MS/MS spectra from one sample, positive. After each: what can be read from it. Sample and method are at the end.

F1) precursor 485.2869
71.0866 = 6 C5H11+; 85.1021 = 5 C6H13+; 89.0605 = 7; 100.1129 = 13; 105.0706 = 3; 121.0652 = 3; 133.0864 = 4; 145.0501 = 5 C6H9O4+; 261.0727 = 4; 273.0786 = 4; 274.0865 = 4; 370.2819 = 7; 397.2716 = 100 C24H38NaO3+ loss of C3H4O3; 398.2748 = 27; 399.2790 = 3; 427.2810 = 7 C25H40NaO4+ loss of C2H2O2
-> Ion formula probably C27H42NaO6+. Another ion of the same compound would help confirm this. (p = 0.76). It comes off at 884 s.

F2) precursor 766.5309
57.0710 = 11 C4H9+; 71.0866 = 36 C5H11+; 73.0657 = 4; 85.1021 = 23 C6H13+; 87.0449 = 21 C4H7O2+; 89.0605 = 100 C4H9O2+; 90.0639 = 4; 121.0652 = 10 C8H9O+; 131.0708 = 5 C6H11O3+; 133.0865 = 49 C6H13O3+; 134.0896 = 3; 135.0806 = 4; 147.0807 = 9 C10H11O+; 165.0915 = 8 C10H13O2+; 177.1128 = 8 C8H17O4+; 191.1073 = 3; 247.2058 = 29 C17H27O+; 248.2092 = 5; 291.2320 = 26 C19H31O2+; 292.2359 = 4; 341.3054 = 7 C21H41O3+; 627.5330 = 3
-> Tentatively CCCCCCCCCc1ccc(OCCOCCOCCOCCOCCOCCOCCOCCOCCOCCOCCOCCO)cc1 or a related isomer (C39H72O13, [M+NH4]+). Likely class: Phenol ethers. (p = 0.53). It comes off at 885 s.
Ranked candidates for C39H72O13 [M+NH4]+: CCCCCCCCCc1ccc(OCCOCCOCCOCCOCCOCCOCCOCCOCCOCCOCCOCCO)cc1 (0.34) | CCCCCCC(C)(C)c1ccc(OCCOCCOCCOCCOCCOCCOCCOCCOCCOCCOCCOCCO)cc1 (0.10) | CCC(C)CCC(CC)c1ccc(OCCOCCOCCOCCOCCOCCOCCOCCOCCOCCOCCOCCO)cc1 (0.06) | CCCCC(CCCC)c1ccc(OCCOCCOCCOCCOCCOCCOCCOCCOCCOCCOCCOCCO)cc1 (0.03) | other (0.47)

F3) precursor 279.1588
57.0710 = 17 C4H9+; 149.0236 = 100 C8H5O3+; 150.0269 = 10; 219.1745 = 27; 220.1779 = 5
-> Tentatively Dibutyl phthalate, CCCCOC(=O)c1ccccc1C(=O)OCCCC or a related isomer (C16H22O4, [M+H]+). Likely class: Benzene and substituted derivatives. (p = 0.54). It comes off at 886 s.
Ranked candidates for C16H22O4 [M+H]+: Dibutyl phthalate, CCCCOC(=O)c1ccccc1C(=O)OCCCC (0.54) | Diisobutyl phthalate, CC(C)COC(=O)c1ccccc1C(=O)OCC(C)C (0.11) | other (0.35)

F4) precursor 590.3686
69.0708 = 9 C5H9+; 73.0295 = 16 C3H5O2+; 76.0403 = 33 C2H6NO2+; 89.0605 = 28; 95.0863 = 12 C7H11+; 100.1127 = 32 C6H14N+; 115.0757 = 16 C6H11O2+; 121.0655 = 14 C8H9O+; 133.0868 = 15; 158.0810 = 12 C7H12NO3+; 213.1635 = 12 C16H21+; 319.2424 = 23 C24H31+; 337.2527 = 100 C24H33O+; 338.2559 = 23; 355.2636 = 72 C24H35O2+; 356.2668 = 18; 412.2847 = 71 C26H38NO3+; 413.2901 = 22; 414.2992 = 20; 430.2952 = 89 C26H40NO4+; 431.2987 = 27; 588.5487 = 15
-> Ion formula probably C33H52NO8+. Another ion of the same compound would help confirm this. (p = 0.83). It comes off at 885 s.

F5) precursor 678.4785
57.0710 = 15 C4H9+; 71.0866 = 35 C5H11+; 87.0448 = 15 C4H7O2+; 89.0606 = 89 C4H9O2+; 101.0605 = 11 C5H9O2+; 115.0757 = 18 C6H11O2+; 121.0653 = 16 C8H9O+; 133.0865 = 47 C6H13O3+; 135.0809 = 55 C9H11O+; 173.0960 = 14 C12H13O+; 209.1174 = 16 C12H17O3+; 213.0914 = 19 C14H13O2+; 227.0832 = 49; 229.0816 = 11; 247.2057 = 26 C17H27O+; 287.1283 = 46 C17H19O4+; 291.2325 = 24 C19H31O2+; 305.0938 = 25; 353.2488 = 11 C24H33O2+; 663.2717 = 100; 664.2762 = 40; 665.2718 = 36
-> Composition C35H68NO11+; not identified further. (p = 1.00). It comes off at 885 s.

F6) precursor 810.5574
57.0710 = 15 C4H9+; 71.0866 = 33 C5H11+; 73.0293 = 6 C3H5O2+; 73.0657 = 5 C4H9O+; 85.1021 = 20 C6H13+; 86.0609 = 52; 87.0449 = 22 C4H7O2+; 89.0606 = 100 C4H9O2+; 95.0866 = 5 C7H11+; 115.0395 = 7 C5H7O3+; 121.0652 = 13 C8H9O+; 133.0865 = 50 C6H13O3+; 135.0810 = 10 C9H11O+; 147.0810 = 11 C10H11O+; 149.0966 = 11 C10H13O+; 165.0914 = 6 C10H13O2+; 177.1124 = 5 C8H17O4+; 184.0739 = 14 C9H12O4+•; 247.2057 = 22 C17H27O+; 264.2687 = 8 C18H34N+; 291.2325 = 21 C19H31O2+; 341.3049 = 6 C21H41O3+
-> Ion formula probably C41H80NO14+. A better scan would help confirm this. (p = 0.84). It comes off at 900 s.

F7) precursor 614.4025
57.0710 = 2 C4H9+; 59.0502 = 1 C3H7O+; 60.0566 = 1; 71.0866 = 1 C5H11+; 73.0658 = 1 C4H9O+; 85.1020 = 1 C6H13+; 87.0449 = 5 C4H7O2+; 89.0606 = 4; 100.1128 = 2 C6H14N+; 105.0704 = 1 C8H9+; 119.0862 = 1 C9H11+; 121.0653 = 13 C8H9O+; 122.0686 = 1; 133.0865 = 1; 369.2444 = 1 C24H33O3+; 470.2909 = 1 C26H41NNaO5+; 527.3768 = 1 C33H51O5+ loss of CH6NNaO2; 542.3452 = 7 C30H49NNaO6+ loss of C4H8O; 543.3493 = 2; 555.3683 = 1; 614.4027 = 100 C34H57NNaO7+ precursor
-> C34H57NNaO7+; most likely C34H57NO7 as [M+Na]+. No structure assigned. Another ion of the same compound would help confirm this. (p = 0.78). It comes off at 900 s.

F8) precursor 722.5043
57.0710 = 10 C4H9+; 71.0866 = 36 C5H11+; 73.0657 = 3; 85.1020 = 21 C6H13+; 87.0449 = 20 C4H7O2+; 89.0606 = 100 C4H9O2+; 90.0638 = 4; 121.0652 = 10 C8H9O+; 131.0708 = 5 C6H11O3+; 133.0864 = 49 C6H13O3+; 147.0808 = 9 C10H11O+; 149.0963 = 5 C10H13O+; 163.1116 = 3; 165.0912 = 8 C10H13O2+; 177.1124 = 8 C8H17O4+; 247.2058 = 27 C17H27O+; 248.2088 = 6; 273.2212 = 3; 291.2320 = 27 C19H31O2+; 292.2358 = 4
-> Tentatively CCCCCCCCCc1ccc(OCCOCCOCCOCCOCCOCCOCCOCCOCCOCCOCCO)cc1 or a related isomer (C37H68O12, [M+NH4]+). Likely class: Phenol ethers. (p = 0.53). It comes off at 900 s.
Ranked candidates for C37H68O12 [M+NH4]+: CCCCCCCCCc1ccc(OCCOCCOCCOCCOCCOCCOCCOCCOCCOCCOCCO)cc1 (0.37) | CCCCCCC(C)(C)c1ccc(OCCOCCOCCOCCOCCOCCOCCOCCOCCOCCOCCO)cc1 (0.11) | CCC(C)CCC(CC)c1ccc(OCCOCCOCCOCCOCCOCCOCCOCCOCCOCCOCCO)cc1 (0.06) | other (0.46)

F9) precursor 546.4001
57.0710 = 18 C4H9+; 59.0502 = 6 C3H7O+; 71.0867 = 32 C5H11+; 73.0294 = 42 C3H5O2+; 73.0658 = 13 C4H9O+; 86.0608 = 13; 87.0448 = 24 C4H7O2+; 89.0606 = 100; 95.0861 = 12 C7H11+; 100.1127 = 19; 101.0603 = 12 C5H9O2+; 105.0706 = 16 C8H9+; 109.1018 = 13 C8H13+; 115.0757 = 27 C6H11O2+; 121.0657 = 21 C8H9O+; 133.0864 = 68; 135.0806 = 11 C9H11O+; 165.0913 = 17 C10H13O2+; 177.1120 = 17; 247.2066 = 25 C17H27O+; 291.2330 = 21 C19H31O2+; 511.1519 = 6
-> [M+NH4]+ of C29H52O8; best candidate, uncertain: CCCCCCCCCc1ccc(OCCOCCOCCOCCOCCOCCOCCO)cc1. (p = 0.64). It comes off at 897 s.
Ranked candidates for C29H52O8 [M+NH4]+: CCCCCCCCCc1ccc(OCCOCCOCCOCCOCCOCCOCCO)cc1 (0.64) | CCCCCCCCCc1ccccc1OCCOCCOCCOCCOCCOCCOCCO (0.05) | CC(C)CCCCCCc1ccc(OCCOCCOCCOCCOCCOCCOCCO)cc1 (0.03) | other (0.28)

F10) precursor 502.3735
57.0711 = 16 C4H9+; 71.0866 = 37 C5H11+; 73.0294 = 29 C3H5O2+; 87.0449 = 17 C4H7O2+; 89.0606 = 100; 95.0866 = 12 C7H11+; 100.1129 = 16; 105.0708 = 12 C8H9+; 109.1019 = 12 C8H13+; 115.0396 = 17 C5H7O3+; 115.0763 = 8 C6H11O2+; 121.0652 = 29 C8H9O+; 133.0864 = 58; 146.1181 = 10; 165.0914 = 30 C10H13O2+; 177.1123 = 17; 209.1186 = 9 C12H17O3+; 247.2058 = 18 C17H27O+; 291.2324 = 20; 337.2530 = 18; 355.2642 = 9 C24H35O2+; 359.2056 = 12 C18H31O7+
-> Tentatively CCCCCCCCCc1ccc(OCCOCCOCCOCCOCCOCCO)cc1 or a related isomer (C27H48O7, [M+NH4]+). Likely class: Phenol ethers. A better scan would help confirm this. (p = 0.52). It comes off at 901 s.
Ranked candidates for C27H48O7 [M+NH4]+: CCCCCCCCCc1ccc(OCCOCCOCCOCCOCCOCCO)cc1 (0.37) | CCCCCCC(C)(C)c1ccc(OCCOCCOCCOCCOCCOCCO)cc1 (0.14) | CCCCCCCCCc1ccccc1OCCOCCOCCOCCOCCOCCO (0.04) | other (0.45)

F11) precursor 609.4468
73.0657 = 8 C4H9O+; 89.0606 = 27; 90.0923 = 9 C4H12NO+; 100.1128 = 9 C6H14N+; 105.0708 = 18 C8H9+; 133.0866 = 11; 335.2365 = 9; 337.2531 = 23; 353.2483 = 8; 355.2638 = 11; 371.2577 = 8 C19H35N2O5+; 379.2999 = 7; 412.2842 = 16 C23H40O6+•; 466.3322 = 34 C27H46O6+•; 467.3315 = 13; 484.3423 = 100 C27H48O7+•; 485.3463 = 36; 502.3522 = 7; 556.4011 = 22 C34H54NO5+ loss of 2 H2O + NH3; 557.3993 = 9 C33H53N2O5+ loss of CH8O2; 574.4099 = 27 C34H56NO6+ loss of H2O + NH3; 575.4136 = 10
-> C34H61N2O7+; most likely C34H57NO7 as [M+NH4]+. No structure assigned. (p = 0.83). It comes off at 900 s.

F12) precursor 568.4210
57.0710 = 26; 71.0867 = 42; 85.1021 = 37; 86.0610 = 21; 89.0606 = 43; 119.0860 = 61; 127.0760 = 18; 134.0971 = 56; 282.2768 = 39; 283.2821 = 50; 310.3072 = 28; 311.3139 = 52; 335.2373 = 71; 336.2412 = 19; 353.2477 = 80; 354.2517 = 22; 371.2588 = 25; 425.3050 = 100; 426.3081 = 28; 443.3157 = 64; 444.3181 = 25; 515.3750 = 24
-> Composition C32H58NO7+; not identified further. Much of the strong signal is not assigned to this ion. It comes off at 901 s.

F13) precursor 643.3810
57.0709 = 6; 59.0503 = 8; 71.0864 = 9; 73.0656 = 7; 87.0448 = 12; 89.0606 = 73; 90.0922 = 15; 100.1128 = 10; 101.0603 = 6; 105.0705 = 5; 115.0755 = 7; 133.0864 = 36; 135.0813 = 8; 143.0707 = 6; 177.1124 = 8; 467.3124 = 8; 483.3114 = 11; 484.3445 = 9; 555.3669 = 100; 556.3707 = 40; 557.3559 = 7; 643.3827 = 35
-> By mass alone: 135.0813 C9H11O+, 100.1128 C6H14N+, 90.0922 C4H12NO+, 89.0606 C4H9O2+, 87.0448 C4H7O2+, 73.0656 C4H9O+, 71.0864 C5H11+, 59.0503 C3H7O+, 57.0709 C4H9+. No confident formula. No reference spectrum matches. It comes off at 884 s.

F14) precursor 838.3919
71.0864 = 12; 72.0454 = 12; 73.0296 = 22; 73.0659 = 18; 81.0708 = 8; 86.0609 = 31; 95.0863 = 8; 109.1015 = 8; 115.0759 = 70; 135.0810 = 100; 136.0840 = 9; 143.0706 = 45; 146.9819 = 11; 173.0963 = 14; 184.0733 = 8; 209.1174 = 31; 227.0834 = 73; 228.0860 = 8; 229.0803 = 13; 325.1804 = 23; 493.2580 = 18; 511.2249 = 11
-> By mass alone: 109.1015 C8H13+, 95.0863 C7H11+, 86.0609 C4H8NO+, 81.0708 C6H9+, 73.0659 C4H9O+, 73.0296 C3H5O2+, 72.0454 C3H6NO+, 71.0864 C5H11+. No confident formula. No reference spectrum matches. It comes off at 902 s.

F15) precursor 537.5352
57.0710 = 8 C4H9+; 59.0502 = 4 C3H7O+; 71.0866 = 12 C5H11+; 85.1020 = 9 C6H13+; 89.0606 = 6; 100.1127 = 4; 105.0707 = 3; 281.2953 = 22 C18H37N2+; 282.2789 = 100 C18H36NO+; 283.2824 = 21; 299.3060 = 22 C18H39N2O+; 300.3093 = 5; 337.2529 = 4; 355.2633 = 52; 356.2661 = 12; 403.1900 = 6
-> C34H69N2O2+; most likely C34H68N2O2 as [M+H]+. No structure assigned. (p = 0.78). It comes off at 884 s.
Ranked candidates for C34H68N2O2 [M+H]+: N-[2-(hexadecanoylamino)ethyl]hexadecanamide, CCCCCCCCCCCCCCCC(=O)NCCNC(=O)CCCCCCCCCCCCCCC (0.32) | 2-hexyl-N-[2-(2-hexyldecanoylamino)ethyl]decanamide, CCCCCCCCC(CCCCCC)C(=O)NCCNC(=O)C(CCCCCC)CCCCCCCC (0.08) | other (0.60)

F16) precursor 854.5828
71.0866 = 39 C5H11+; 73.0294 = 4; 73.0659 = 7 C4H9O+; 85.1019 = 21 C6H13+; 86.0607 = 5; 87.0448 = 30 C4H7O2+; 89.0606 = 100 C4H9O2+; 115.0395 = 4; 121.0653 = 11 C8H9O+; 131.0706 = 5 C6H11O3+; 133.0864 = 48 C6H13O3+; 135.0810 = 7 C9H11O+; 147.0804 = 9 C10H11O+; 149.0961 = 6 C10H13O+; 165.0911 = 8 C10H13O2+; 177.1124 = 8 C8H17O4+; 184.0739 = 4; 227.0839 = 5; 247.2057 = 30 C17H27O+; 248.2089 = 4; 291.2316 = 22 C19H31O2+; 292.2355 = 4
-> Tentatively CCCCCCCCCc1ccc(OCCOCCOCCOCCOCCOCCOCCOCCOCCOCCOCCOCCOCCOCCO)cc1 or a related isomer (C43H80O15, [M+NH4]+). Likely class: Phenol ethers. (p = 0.52). It comes off at 882 s.
Ranked candidates for C43H80O15 [M+NH4]+: CCCCCCCCCc1ccc(OCCOCCOCCOCCOCCOCCOCCOCCOCCOCCOCCOCCOCCOCCO)cc1 (0.33) | CCC(C)CCC(CC)c1ccc(OCCOCCOCCOCCOCCOCCOCCOCCOCCOCCOCCOCCOCCOCCO)cc1 (0.06) | CCCCCCC(C)(C)c1ccc(OCCOCCOCCOCCOCCOCCOCCOCCOCCOCCOCCOCCOCCOCCO)cc1 (0.04) | other (0.57)

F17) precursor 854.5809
71.0866 = 34 C5H11+; 73.0294 = 5 C3H5O2+; 73.0658 = 5 C4H9O+; 81.0708 = 3; 85.1020 = 17 C6H13+; 86.0606 = 16; 87.0450 = 32 C4H7O2+; 89.0606 = 100 C4H9O2+; 115.0394 = 12 C5H7O3+; 115.0758 = 3; 121.0653 = 15 C8H9O+; 133.0864 = 45 C6H13O3+; 135.0809 = 11 C9H11O+; 147.0807 = 13 C10H11O+; 149.0965 = 14 C10H13O+; 165.0912 = 4 C10H13O2+; 177.1124 = 8 C8H17O4+; 184.0732 = 10; 227.0827 = 4; 247.2058 = 21 C17H27O+; 291.2322 = 20 C19H31O2+; 292.2349 = 3
-> Tentatively CCCCCCCCCc1ccc(OCCOCCOCCOCCOCCOCCOCCOCCOCCOCCOCCOCCOCCOCCO)cc1 or a related isomer (C43H80O15, [M+NH4]+). (p = 0.52). It comes off at 893 s.
Ranked candidates for C43H80O15 [M+NH4]+: CCCCCCCCCc1ccc(OCCOCCOCCOCCOCCOCCOCCOCCOCCOCCOCCOCCOCCOCCO)cc1 (0.33) | CCC(C)CCC(CC)c1ccc(OCCOCCOCCOCCOCCOCCOCCOCCOCCOCCOCCOCCOCCOCCO)cc1 (0.06) | CCCCCCC(C)(C)c1ccc(OCCOCCOCCOCCOCCOCCOCCOCCOCCOCCOCCOCCOCCOCCO)cc1 (0.04) | other (0.57)

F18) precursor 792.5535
57.0710 = 40 C4H9+; 67.0553 = 39 C5H7+; 71.0866 = 53 C5H11+; 79.0551 = 31 C6H7+; 81.0709 = 41 C6H9+; 83.0864 = 19 C6H11+; 85.1020 = 48 C6H13+; 89.0607 = 24; 91.0550 = 40 C7H7+; 93.0709 = 33 C7H9+; 95.0863 = 46 C7H11+; 97.1019 = 25 C7H13+; 105.0707 = 28 C8H9+; 107.0861 = 20 C8H11+; 109.1017 = 31 C8H13+; 117.0701 = 22 C9H9+; 119.0860 = 31 C9H11+; 131.0859 = 24 C10H11+; 184.0737 = 100 C5H15NO4P+; 341.3047 = 25 C21H41O3+; 651.5334 = 64; 652.5383 = 31
-> Ion formula probably C45H79NO8P+. Likely class: Glycerophospholipids. (p = 0.85). It comes off at 885 s.

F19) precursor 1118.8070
127.0760 = 5 C7H11O2+; 317.2274 = 3; 335.2370 = 36 C24H31O+; 336.2411 = 8; 353.2475 = 51 C24H33O2+; 354.2503 = 10; 371.2584 = 16 C24H35O3+; 372.2607 = 3; 425.3051 = 100 C28H41O3+; 426.3083 = 25; 443.3156 = 46 C28H43O4+; 444.3196 = 13; 497.3634 = 4 C32H49O4+; 515.3732 = 58 C32H51O5+; 516.3770 = 20
-> C64H112NO14+; most likely C32H54O7 as [2M+NH4]+. No structure assigned. Another ion of the same compound would help confirm this. (p = 0.81). It comes off at 886 s.

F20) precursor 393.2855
71.0866 = 4; 149.0236 = 22 C8H5O3+; 150.0268 = 5; 376.2595 = 100 C21H34N3O3+ loss of NH3; 377.2626 = 26; 378.2652 = 3
-> Ion formula probably C21H37N4O3+. (p = 0.64). It comes off at 903 s.
Ranked candidates for C21H33N3O3 [M+NH4]+: CC(C)(C)C(=O)Nc1cc(NC(=O)C(C)(C)C)cc(NC(=O)C(C)(C)C)c1 (0.25) | other (0.75)

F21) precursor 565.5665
71.0865 = 5 C5H11+; 73.0658 = 10 C4H9O+; 87.0447 = 5 C4H7O2+; 89.0606 = 19; 100.1127 = 7 C6H14N+; 105.0705 = 10 C8H9+; 133.0866 = 9; 135.0211 = 6; 135.0808 = 4; 188.0710 = 11; 227.0834 = 8; 281.2953 = 23 C18H37N2+; 282.2789 = 100 C18H36NO+; 283.2824 = 21; 299.3060 = 23 C18H39N2O+; 300.3089 = 4; 309.3269 = 22 C20H41N2+; 310.3102 = 94 C20H40NO+; 311.3143 = 20; 327.3370 = 20 C20H43N2O+; 328.3409 = 4; 371.2577 = 7
-> [M+H]+ of C36H72N2O2; probably N-[2-(hexadecanoylamino)ethyl]octadecanamide, CCCCCCCCCCCCCCCCCC(=O)NCCNC(=O)CCCCCCCCCCCCCCC or a near isomer. (p = 0.71). It comes off at 882 s.
Ranked candidates for C36H72N2O2 [M+H]+: N-[2-(hexadecanoylamino)ethyl]octadecanamide, CCCCCCCCCCCCCCCCCC(=O)NCCNC(=O)CCCCCCCCCCCCCCC (0.71) | other (0.29)

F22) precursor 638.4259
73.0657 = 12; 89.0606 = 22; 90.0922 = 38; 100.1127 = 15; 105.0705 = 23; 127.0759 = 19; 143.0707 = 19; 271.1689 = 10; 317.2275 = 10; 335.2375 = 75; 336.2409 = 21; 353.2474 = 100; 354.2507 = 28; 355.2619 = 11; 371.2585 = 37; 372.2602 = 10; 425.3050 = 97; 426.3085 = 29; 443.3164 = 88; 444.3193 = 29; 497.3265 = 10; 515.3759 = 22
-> By mass alone: 105.0705 C8H9+, 100.1127 C6H14N+, 90.0922 C4H12NO+, 89.0606 C4H9O2+, 73.0657 C4H9O+. No confident formula. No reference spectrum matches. It comes off at 886 s.

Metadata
Organism or sample type: Fusarium fujikuroi
Acquired on: Q Exactive
Material: culture extract
Treatment: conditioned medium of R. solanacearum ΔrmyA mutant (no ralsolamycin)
Medium: high-nitrogen ICI medium (60 mM NH4NO3)
Dataset: Fusarium
